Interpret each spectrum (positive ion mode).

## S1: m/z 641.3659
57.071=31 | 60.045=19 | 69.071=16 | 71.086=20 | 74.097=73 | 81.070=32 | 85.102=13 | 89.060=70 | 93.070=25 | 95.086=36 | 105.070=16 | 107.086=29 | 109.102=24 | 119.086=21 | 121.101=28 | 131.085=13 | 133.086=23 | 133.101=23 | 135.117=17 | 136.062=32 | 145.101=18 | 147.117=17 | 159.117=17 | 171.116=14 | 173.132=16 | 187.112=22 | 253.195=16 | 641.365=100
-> Low-mass fragments fit 119.086 C9H11+, 109.102 C8H13+, 107.086 C8H11+, 105.070 C8H9+, 95.086 C7H11+, 93.070 C7H9+, 89.060 C4H9O2+. No confident formula. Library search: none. tR 9.2 min.

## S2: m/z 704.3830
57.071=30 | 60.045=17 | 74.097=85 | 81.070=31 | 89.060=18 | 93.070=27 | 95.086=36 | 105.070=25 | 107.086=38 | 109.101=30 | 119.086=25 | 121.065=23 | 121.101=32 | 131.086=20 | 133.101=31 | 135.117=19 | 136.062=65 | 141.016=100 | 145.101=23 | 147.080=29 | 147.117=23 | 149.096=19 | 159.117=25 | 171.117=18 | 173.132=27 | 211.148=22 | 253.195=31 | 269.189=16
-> Low-mass fragments fit 149.096 C10H13O+, 147.080 C10H11O+, 121.065 C8H9O+, 119.086 C9H11+, 109.101 C8H13+, 107.086 C8H11+, 105.070 C8H9+, 95.086 C7H11+, 93.070 C7H9+, 89.060 C4H9O2+, 81.070 C6H9+, 74.097 C4H12N+. No confident formula. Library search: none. tR 9.3 min.

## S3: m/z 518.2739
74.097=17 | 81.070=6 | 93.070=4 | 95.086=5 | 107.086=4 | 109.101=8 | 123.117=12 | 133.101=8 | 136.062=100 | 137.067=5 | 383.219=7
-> Low-mass fragments fit 109.101 C8H13+, 95.086 C7H11+, 81.070 C6H9+. No confident formula. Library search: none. tR 9.3 min.

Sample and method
Source given for the study: environmental samples
MS platform: Q Exactive HF
Preparation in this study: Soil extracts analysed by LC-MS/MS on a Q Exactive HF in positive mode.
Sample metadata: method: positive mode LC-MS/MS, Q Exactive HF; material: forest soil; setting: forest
Title: Tuebingen Forest Soil Meta-Metabolome
Keywords: Soil, Meta-Metabolome
